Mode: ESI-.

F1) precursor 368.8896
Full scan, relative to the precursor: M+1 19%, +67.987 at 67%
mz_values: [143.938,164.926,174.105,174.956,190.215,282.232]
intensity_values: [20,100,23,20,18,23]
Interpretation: Reads as inorganic or metal-containing ion. A better scan would help confirm this. (p = 0.78). RT = 5.9 min CE 25.

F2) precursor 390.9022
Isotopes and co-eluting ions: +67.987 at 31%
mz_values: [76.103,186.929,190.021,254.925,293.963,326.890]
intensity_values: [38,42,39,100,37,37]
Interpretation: Reads as inorganic or metal-containing ion. (p = 0.65). RT = 6.0 min CE 25.

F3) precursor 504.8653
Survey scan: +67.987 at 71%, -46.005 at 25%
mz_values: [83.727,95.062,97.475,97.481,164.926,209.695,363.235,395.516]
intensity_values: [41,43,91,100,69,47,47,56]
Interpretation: Reads as inorganic or metal-containing ion. A better scan would help confirm this. (p = 0.78). RT = 6.0 min CE 25.

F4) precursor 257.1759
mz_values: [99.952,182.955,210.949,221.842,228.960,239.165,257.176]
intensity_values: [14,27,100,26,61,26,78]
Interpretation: Best ion formula, uncertain: C14H25O4-. Some main peaks are unassigned, so the spectrum may be mixed. The spectrum may be mixed. RT = 6.0 min CE 25.

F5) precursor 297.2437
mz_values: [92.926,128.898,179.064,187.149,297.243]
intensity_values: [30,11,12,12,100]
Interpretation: Best ion formula, uncertain: C18H33O3-. The spectrum may be mixed. RT = 6.0 min CE 25.

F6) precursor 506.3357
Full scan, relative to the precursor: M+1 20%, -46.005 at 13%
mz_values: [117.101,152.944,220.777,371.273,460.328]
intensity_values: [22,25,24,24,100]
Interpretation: The ion is C33H45O4-. What was isolated is the M+1 isotope of that ion. RT = 5.9 min CE 25.

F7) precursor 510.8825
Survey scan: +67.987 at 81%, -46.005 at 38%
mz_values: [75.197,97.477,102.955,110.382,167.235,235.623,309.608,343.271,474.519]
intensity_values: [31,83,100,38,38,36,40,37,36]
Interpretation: Reads as inorganic or metal-containing ion. A better scan would help confirm this. (p = 0.78). RT = 6.0 min CE 25.

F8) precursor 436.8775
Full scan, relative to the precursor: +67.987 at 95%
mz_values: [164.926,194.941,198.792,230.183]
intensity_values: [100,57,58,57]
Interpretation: Reads as inorganic or metal-containing ion. (p = 0.65). RT = 6.0 min CE 25.

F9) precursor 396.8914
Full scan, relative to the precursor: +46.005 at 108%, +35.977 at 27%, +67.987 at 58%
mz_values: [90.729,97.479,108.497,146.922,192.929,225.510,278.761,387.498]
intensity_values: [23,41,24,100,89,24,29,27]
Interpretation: Reads as inorganic or metal-containing ion. A better scan would help confirm this. (p = 0.78). RT = 6.0 min CE 25.

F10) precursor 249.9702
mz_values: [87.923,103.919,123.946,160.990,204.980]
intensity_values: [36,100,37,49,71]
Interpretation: Reads as inorganic or metal-containing ion. (p = 0.80) The spectrum may be mixed. RT = 6.0 min CE 25.

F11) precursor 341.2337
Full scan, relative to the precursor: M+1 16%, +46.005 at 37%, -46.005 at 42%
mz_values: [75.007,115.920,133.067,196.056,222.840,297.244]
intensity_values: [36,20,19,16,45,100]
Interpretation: Best ion formula, uncertain: C19H33O5-. (p = 0.58). RT = 5.9 min CE 25.
Peaks: m/z 133.067 C9H9O-; m/z 297.244 C18H33O3-

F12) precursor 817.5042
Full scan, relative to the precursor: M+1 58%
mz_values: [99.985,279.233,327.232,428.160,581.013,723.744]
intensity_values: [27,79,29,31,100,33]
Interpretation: The ion is C46H74O10P-. A better scan would help confirm this. Some main peaks are unassigned, so the spectrum may be mixed. RT = 5.9 min CE 25.

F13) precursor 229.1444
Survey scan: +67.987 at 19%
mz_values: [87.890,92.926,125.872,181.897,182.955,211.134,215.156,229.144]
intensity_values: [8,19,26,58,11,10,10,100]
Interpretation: Best ion formula, uncertain: C12H21O4-. Some main peaks are unassigned, so the spectrum may be mixed. RT = 6.0 min CE 25.

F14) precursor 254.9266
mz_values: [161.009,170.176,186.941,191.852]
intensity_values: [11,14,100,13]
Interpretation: Reads as inorganic or metal-containing ion. (p = 0.65) The spectrum may be mixed. RT = 6.0 min CE 25.

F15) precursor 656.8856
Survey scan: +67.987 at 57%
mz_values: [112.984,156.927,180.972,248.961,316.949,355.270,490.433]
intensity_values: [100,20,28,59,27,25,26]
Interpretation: Reads as inorganic or metal-containing ion. (p = 0.80). RT = 6.0 min CE 25.

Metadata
Sample origin: Homo sapiens
MS platform: Thermo Q Exactive Orbitrap
Sample metadata: blank or medium control
Genotype: control shRNA (shNC)
Method: negative ion mode
Extract: methanol-chloroform lipid extraction
Strain: RCC4
Medium: DMEM with 10% fetal bovine serum
Material: renal cancer cells
Study: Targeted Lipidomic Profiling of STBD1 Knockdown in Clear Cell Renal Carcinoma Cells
